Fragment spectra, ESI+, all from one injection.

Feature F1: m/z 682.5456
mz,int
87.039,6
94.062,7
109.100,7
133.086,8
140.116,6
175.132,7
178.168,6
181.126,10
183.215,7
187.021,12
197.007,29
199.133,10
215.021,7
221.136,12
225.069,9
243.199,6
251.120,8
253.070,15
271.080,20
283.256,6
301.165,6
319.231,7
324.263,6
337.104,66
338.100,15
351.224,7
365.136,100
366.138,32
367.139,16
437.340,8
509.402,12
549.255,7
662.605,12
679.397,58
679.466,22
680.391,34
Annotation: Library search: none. No formula scored well. By mass alone: 133.086 C6H13O3+, 109.100 C8H13+. Retention time: 559 s.

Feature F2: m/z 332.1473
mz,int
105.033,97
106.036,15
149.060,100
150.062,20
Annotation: The ion is C18H22NO5+. This scan alone may not settle the call. Retention time: 587 s.

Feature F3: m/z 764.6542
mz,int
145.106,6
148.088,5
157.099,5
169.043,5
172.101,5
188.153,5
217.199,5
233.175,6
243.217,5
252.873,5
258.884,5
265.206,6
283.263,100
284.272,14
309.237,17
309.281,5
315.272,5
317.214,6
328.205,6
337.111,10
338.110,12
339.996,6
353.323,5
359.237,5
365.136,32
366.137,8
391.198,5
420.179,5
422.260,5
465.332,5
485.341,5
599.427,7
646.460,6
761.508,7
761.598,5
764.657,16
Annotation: Ion formula probably C43H90NO9+. This scan alone may not settle the call. Retention time: 598 s.
Peak assignments: 283.263: C18H35O2+; 764.657: C43H90NO9+ precursor
Ranked candidates for C43H86O9 [M+NH4]+: CCCCCCCCCCCCCCCC(=O)OCCOCCOCCOCCOCCOCCOCCOCCCCCCCCCCCCC (34%); not listed (66%)

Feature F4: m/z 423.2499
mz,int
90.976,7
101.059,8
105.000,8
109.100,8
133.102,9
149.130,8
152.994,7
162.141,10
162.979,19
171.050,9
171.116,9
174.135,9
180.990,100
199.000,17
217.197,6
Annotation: Ion formula probably C20H40O7P+. Retention time: 642 s.
Peak assignments: 101.059: C5H9O2+; 109.100: C8H13+; 152.994: C3H6O5P+; 162.979: C4H4O5P+; 171.116: C13H15+; 180.990: C4H6O6P+; 199.000: C4H8O7P+
Ranked candidates for C20H39O7P [M+H]+: dibutyl 2-dibutoxyphosphorylbutanedioate, CCCCOC(=O)CC(C(=O)OCCCC)P(=O)(OCCCC)OCCCC (10%); (1,4-dioctoxy-1,4-dioxobutan-2-yl)phosphonic acid, CCCCCCCCOC(=O)CC(C(=O)OCCCCCCCC)P(=O)(O)O (4%); not listed (86%)

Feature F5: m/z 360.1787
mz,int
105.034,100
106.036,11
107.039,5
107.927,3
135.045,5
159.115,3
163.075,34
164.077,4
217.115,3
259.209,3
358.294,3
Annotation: Ion formula probably C20H26NO5+. This ion alone may not settle the call. Retention time: 559 s.
Peak assignments: 105.034: C7H5O+; 163.075: C10H11O2+ (loss of C10H15NO3)

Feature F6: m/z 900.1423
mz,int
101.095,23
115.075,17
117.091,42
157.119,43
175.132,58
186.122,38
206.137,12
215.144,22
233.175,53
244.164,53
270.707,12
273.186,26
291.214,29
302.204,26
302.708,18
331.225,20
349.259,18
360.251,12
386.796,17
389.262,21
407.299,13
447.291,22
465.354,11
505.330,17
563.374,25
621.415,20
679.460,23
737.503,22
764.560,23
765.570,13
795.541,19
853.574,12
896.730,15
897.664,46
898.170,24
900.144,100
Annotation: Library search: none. No formula scored well. By mass alone: 117.091 C6H13O2+. Retention time: 648 s.

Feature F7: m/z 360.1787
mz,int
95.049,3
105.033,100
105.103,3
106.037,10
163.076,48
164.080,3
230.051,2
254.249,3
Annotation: Ion formula probably C20H26NO5+. Retention time: 592 s.
Peak assignments: 105.033: C7H5O+
Ranked candidates for C20H22O5 [M+NH4]+: Di(propylene glycol) dibenzoate, CC(COCC(C)OC(=O)c1ccccc1)OC(=O)c1ccccc1 (29%); 2-(2-benzoyloxypropoxy)propyl benzoate, CC(COC(=O)c1ccccc1)OCC(C)OC(=O)c1ccccc1 (19%); 2-(1-benzoyloxypropan-2-yloxy)propyl benzoate, CC(COC(=O)c1ccccc1)OC(C)COC(=O)c1ccccc1 (6%); 3-(3-benzoyloxypropoxy)propyl benzoate, O=C(OCCCOCCCOC(=O)c1ccccc1)c1ccccc1 (4%); not listed (42%)

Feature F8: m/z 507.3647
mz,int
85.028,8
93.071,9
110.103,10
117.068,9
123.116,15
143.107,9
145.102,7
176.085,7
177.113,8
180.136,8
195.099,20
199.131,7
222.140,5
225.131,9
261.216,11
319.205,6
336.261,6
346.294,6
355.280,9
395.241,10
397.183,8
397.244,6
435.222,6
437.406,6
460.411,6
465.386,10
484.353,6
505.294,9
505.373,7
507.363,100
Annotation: Ion formula probably C28H52NaO6+. Retention time: 575 s.

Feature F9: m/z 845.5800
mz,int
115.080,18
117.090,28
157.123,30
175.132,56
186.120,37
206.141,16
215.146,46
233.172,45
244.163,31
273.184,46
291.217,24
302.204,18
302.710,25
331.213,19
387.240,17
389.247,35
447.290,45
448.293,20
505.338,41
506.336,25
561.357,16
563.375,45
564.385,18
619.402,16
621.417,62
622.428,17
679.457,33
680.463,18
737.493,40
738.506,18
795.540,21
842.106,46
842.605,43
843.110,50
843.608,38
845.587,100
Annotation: Ion formula probably C48H82N2O8P+. This ion alone may not settle the call. Retention time: 611 s.
Peak assignments: 117.090: C6H13O2+; 157.123: C9H17O2+; 175.132: C9H19O3+; 206.141: C12H18N2O+•; 273.184: C18H25O2+; 291.217: C15H31O5+; 331.213: C16H32N2O3P+; 387.240: C19H36N2O4P+; 389.247: C27H33O2+; 505.338: C25H50N2O6P+; 561.357: C32H52NO5P+•; 563.375: C32H54NO5P+•; 621.417: C35H60NO6P+•; 738.506: C41H73NO8P+ (loss of C7H9N); 795.540: C47H76N2O6P+ (loss of CH6O2); 845.587: C48H82N2O8P+ precursor

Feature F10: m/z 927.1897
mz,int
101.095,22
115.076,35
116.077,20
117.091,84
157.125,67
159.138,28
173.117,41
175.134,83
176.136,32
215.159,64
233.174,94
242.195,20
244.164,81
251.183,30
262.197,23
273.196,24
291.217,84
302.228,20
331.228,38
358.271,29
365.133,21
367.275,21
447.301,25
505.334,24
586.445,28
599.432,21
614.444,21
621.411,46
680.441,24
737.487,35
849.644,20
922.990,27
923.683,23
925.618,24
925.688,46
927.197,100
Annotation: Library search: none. No formula scored well. By mass alone: 173.117 C9H17O3+, 159.138 C9H19O2+, 117.091 C6H13O2+. Retention time: 667 s.

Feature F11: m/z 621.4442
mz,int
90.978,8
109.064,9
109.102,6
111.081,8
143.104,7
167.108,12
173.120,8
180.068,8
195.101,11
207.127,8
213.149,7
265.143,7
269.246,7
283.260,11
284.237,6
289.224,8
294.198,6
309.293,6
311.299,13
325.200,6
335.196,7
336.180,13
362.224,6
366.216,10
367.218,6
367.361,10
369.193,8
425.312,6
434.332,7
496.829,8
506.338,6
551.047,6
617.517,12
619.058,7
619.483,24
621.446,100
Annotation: Ion formula probably C38H62NaO5+. This ion alone may not settle the call. Retention time: 654 s.

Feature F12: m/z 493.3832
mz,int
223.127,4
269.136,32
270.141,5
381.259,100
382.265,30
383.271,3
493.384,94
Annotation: Ion C28H54NaO5+, likely [M+Na]+ of C28H54O5; structure open. Retention time: 672 s.
Peak assignments: 269.136: C12H22NaO5+; 381.259: C20H38NaO5+ (loss of C8H16); 493.384: C28H54NaO5+ precursor
Ranked candidates for C28H54O5 [M+Na]+: 2-ethylhexyl 6-[6-(2-ethylhexoxy)-6-oxohexoxy]hexanoate, CCCCC(CC)COC(=O)CCCCCOCCCCCC(=O)OCC(CC)CCCC (21%); CCCCC(CC)COC(=O)CC(OCC(CC)CCCC)C(=O)OCC(CC)CCCC (in silico) (3%); not listed (76%)

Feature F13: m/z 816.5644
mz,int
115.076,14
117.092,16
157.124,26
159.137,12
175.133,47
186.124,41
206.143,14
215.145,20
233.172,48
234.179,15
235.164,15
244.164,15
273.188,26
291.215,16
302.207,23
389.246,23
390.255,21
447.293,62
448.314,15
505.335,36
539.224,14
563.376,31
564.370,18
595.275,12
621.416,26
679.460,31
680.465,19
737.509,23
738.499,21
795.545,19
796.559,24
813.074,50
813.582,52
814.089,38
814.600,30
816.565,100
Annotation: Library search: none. No formula scored well. Losses from the precursor: HF to 796.559. By mass alone: 117.092 C6H13O2+, 115.076 C6H11O2+. Retention time: 596 s.

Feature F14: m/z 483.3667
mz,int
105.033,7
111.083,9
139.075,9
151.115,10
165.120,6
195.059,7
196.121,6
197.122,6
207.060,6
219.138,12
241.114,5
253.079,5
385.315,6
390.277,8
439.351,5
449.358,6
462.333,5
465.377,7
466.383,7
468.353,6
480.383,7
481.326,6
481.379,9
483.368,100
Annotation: Ion formula probably C28H51O6+. This ion alone may not settle the call. Retention time: 574 s.

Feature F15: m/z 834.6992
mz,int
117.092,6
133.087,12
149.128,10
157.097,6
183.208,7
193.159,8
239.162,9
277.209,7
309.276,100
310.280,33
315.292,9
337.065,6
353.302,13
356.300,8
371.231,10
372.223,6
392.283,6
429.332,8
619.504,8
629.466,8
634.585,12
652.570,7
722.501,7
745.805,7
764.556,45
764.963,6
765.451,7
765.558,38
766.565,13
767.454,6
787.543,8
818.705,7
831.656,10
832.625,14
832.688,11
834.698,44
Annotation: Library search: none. No formula scored well. By mass alone: 157.097 C7H13N2O2+, 149.128 C6H17N2O2+. Retention time: 650 s.

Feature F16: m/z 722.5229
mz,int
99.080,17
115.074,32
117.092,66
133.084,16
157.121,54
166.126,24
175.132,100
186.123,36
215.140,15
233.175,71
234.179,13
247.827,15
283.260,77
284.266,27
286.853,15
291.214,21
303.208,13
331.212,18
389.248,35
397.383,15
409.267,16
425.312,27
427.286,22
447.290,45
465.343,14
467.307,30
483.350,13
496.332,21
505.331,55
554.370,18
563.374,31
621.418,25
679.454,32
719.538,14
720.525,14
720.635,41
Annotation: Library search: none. No formula scored well. By mass alone: 117.092 C6H13O2+, 99.080 C6H11O+. Retention time: 610 s.

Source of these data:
Species: Homo sapiens
Instrument: maXis
Study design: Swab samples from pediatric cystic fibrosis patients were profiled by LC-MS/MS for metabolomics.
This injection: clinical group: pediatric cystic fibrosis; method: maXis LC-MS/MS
Study: Pediatric CF samples
